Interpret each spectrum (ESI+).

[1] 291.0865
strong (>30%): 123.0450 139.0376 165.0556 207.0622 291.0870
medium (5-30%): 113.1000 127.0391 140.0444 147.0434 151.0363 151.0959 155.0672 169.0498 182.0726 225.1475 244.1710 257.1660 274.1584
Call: The ion is C15H15O6+. Much of the strong signal is not assigned to this ion. It comes off at 128 s.

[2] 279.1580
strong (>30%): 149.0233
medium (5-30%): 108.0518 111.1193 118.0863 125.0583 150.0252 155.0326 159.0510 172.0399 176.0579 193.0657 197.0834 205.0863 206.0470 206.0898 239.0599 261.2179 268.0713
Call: Tentatively Dibutyl phthalate, CCCCOC(=O)c1ccccc1C(=O)OCCCC or a related isomer (C16H22O4, [M+H]+). Much of the strong signal is not assigned to this ion. It comes off at 128 s.

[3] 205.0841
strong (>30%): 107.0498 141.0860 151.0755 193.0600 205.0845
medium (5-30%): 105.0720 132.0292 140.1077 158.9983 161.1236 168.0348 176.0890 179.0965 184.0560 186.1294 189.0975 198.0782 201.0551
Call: Best ion formula, uncertain: C10H14NaO3+. A better scan would help confirm this. Much of the strong signal is not assigned to this ion. It comes off at 128 s.

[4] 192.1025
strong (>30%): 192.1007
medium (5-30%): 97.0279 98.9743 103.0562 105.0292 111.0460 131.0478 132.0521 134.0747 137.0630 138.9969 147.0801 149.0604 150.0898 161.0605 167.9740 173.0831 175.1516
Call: Best ion formula, uncertain: C11H14NO2+. It comes off at 129 s.

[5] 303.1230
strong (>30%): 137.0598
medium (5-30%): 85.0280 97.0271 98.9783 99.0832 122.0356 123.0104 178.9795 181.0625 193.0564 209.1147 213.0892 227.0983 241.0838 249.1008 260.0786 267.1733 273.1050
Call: C17H19O5+; most likely C17H18O5 as [M+H]+. No structure assigned. It comes off at 130 s.
Peaks: m/z 137.0598 C8H9O2+ | m/z 85.0280 C4H5O2+

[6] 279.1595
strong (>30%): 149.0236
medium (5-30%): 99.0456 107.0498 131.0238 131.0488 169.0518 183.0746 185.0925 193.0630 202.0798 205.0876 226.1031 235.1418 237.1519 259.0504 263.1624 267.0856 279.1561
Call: C16H23O4+; most likely C16H22O4 as [M+H]+. No structure assigned. It comes off at 130 s.

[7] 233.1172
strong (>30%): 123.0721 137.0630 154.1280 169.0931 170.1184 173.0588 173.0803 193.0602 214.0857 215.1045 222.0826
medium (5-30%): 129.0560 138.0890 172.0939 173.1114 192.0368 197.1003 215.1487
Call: Best ion formula, uncertain: C14H17O3+. Much of the strong signal is not assigned to this ion. It comes off at 130 s.

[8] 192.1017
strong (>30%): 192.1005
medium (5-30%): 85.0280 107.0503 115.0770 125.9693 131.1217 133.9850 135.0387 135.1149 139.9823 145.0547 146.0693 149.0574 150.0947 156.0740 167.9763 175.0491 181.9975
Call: Best ion formula, uncertain: C11H14NO2+. It comes off at 130 s.

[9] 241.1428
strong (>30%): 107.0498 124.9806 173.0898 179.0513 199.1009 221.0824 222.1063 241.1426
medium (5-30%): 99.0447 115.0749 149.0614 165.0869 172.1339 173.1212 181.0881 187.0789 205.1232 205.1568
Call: Best ion formula, uncertain: C13H21O4+. A better scan would help confirm this. Much of the strong signal is not assigned to this ion. It comes off at 130 s.

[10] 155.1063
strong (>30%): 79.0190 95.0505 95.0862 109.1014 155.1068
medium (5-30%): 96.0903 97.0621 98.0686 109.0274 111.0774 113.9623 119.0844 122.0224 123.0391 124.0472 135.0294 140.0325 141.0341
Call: The ion is C9H15O2+. It comes off at 131 s.

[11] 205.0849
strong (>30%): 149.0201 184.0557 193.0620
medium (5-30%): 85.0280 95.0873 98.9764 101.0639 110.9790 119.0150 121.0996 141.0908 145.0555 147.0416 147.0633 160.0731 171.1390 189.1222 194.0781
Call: Best ion formula, uncertain: C10H14NaO3+. A better scan would help confirm this. Much of the strong signal is not assigned to this ion. It comes off at 131 s.

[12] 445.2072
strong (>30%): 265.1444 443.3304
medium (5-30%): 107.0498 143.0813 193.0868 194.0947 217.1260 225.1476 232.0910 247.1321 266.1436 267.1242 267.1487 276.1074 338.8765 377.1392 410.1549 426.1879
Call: Best ion formula, uncertain: C21H33O10+. Much of the strong signal is not assigned to this ion. It comes off at 132 s.

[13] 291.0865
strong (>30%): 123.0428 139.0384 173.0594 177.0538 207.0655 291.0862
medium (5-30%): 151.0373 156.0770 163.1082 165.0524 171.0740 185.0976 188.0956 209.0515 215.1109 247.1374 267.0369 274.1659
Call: Best ion formula, uncertain: C15H15O6+. A better scan would help confirm this. It comes off at 132 s.

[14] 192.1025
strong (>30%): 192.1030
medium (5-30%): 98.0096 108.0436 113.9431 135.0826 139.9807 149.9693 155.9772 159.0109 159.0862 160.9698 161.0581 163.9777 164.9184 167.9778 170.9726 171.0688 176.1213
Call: Best ion formula, uncertain: C11H14NO2+. It comes off at 133 s.

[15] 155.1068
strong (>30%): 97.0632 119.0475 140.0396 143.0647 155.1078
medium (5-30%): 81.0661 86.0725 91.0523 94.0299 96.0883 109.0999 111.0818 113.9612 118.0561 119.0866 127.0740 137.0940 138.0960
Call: The ion is C9H15O2+. It comes off at 133 s.

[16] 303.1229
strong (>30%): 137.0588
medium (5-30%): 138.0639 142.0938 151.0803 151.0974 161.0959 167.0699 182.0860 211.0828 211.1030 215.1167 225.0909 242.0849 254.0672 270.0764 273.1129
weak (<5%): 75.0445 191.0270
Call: C17H19O5+; most likely C17H18O5 as [M+H]+. No structure assigned. It comes off at 134 s.
Peaks: m/z 273.1129 C16H17O4+ loss of CH2O | m/z 225.0909 C15H13O2+ loss of C2H6O3 | m/z 167.0699 C9H11O3+ | m/z 161.0959 C11H13O+ | m/z 137.0588 C8H9O2+ | m/z 75.0445 C3H7O2+

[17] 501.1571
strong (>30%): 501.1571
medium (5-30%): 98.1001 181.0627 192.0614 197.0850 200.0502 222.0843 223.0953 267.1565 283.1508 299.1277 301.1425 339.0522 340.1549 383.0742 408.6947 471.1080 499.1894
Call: Best ion formula, uncertain: C20H30NaO13+. This ion alone may not settle the call. It comes off at 134 s.

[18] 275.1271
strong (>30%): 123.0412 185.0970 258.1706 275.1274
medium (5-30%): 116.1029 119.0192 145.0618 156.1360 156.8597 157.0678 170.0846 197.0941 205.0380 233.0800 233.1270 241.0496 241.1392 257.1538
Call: Neutral losses: H2S to 241.1392, C3H6 to 233.0800. It comes off at 135 s.

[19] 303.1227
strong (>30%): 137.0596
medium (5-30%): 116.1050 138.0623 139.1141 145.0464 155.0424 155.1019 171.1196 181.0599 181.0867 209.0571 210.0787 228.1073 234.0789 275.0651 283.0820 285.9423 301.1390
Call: Best ion formula, uncertain: C17H19O5+. It comes off at 135 s.
Peaks: m/z 181.0867 C10H13O3+ | m/z 137.0596 C8H9O2+

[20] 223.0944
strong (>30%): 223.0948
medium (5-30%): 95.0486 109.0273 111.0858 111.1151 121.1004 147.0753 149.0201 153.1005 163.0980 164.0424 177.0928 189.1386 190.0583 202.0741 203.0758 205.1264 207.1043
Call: Best ion formula, uncertain: C10H16NaO4+. It comes off at 136 s.

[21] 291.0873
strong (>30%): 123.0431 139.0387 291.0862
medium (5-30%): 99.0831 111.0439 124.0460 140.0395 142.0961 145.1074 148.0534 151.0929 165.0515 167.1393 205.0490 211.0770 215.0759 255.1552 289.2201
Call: C15H15O6+; most likely C15H14O6 as [M+H]+. No structure assigned. Much of the strong signal is not assigned to this ion. It comes off at 137 s.

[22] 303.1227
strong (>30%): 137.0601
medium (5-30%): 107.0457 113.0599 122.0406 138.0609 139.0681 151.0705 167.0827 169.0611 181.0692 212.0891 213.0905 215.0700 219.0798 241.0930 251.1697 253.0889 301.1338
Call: C17H19O5+; most likely C17H18O5 as [M+H]+. No structure assigned. It comes off at 137 s.
Peaks: m/z 219.0798 C16H11O+ loss of CH8O4 | m/z 215.0700 C13H11O3+ loss of C4H8O2 | m/z 213.0905 C14H13O2+ loss of C3H6O3 | m/z 137.0601 C8H9O2+ | m/z 113.0599 C6H9O2+

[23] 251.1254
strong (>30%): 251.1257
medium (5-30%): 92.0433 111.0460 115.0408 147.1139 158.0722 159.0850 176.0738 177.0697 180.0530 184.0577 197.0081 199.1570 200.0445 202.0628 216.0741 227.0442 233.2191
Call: Best ion formula, uncertain: C12H20NaO4+. A better scan would help confirm this. It comes off at 137 s.

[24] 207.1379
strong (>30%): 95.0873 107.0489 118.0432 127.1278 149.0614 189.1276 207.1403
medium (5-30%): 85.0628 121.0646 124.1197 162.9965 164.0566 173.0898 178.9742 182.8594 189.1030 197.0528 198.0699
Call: Neutral losses: H2O to 189.1276. It comes off at 138 s.

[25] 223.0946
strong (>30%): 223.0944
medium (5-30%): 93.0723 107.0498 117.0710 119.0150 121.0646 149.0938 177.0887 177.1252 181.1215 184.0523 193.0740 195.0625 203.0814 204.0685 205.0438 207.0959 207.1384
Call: Best ion formula, uncertain: C10H16NaO4+. A better scan would help confirm this. It comes off at 139 s.

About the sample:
Listed for the study as a whole: Homo sapiens, environmental samples
Acquired on: maXis
Preparation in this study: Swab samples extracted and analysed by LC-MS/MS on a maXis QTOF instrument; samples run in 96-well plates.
Material: house floor surface
Study: Amazon skin and environmental samples
MassIVE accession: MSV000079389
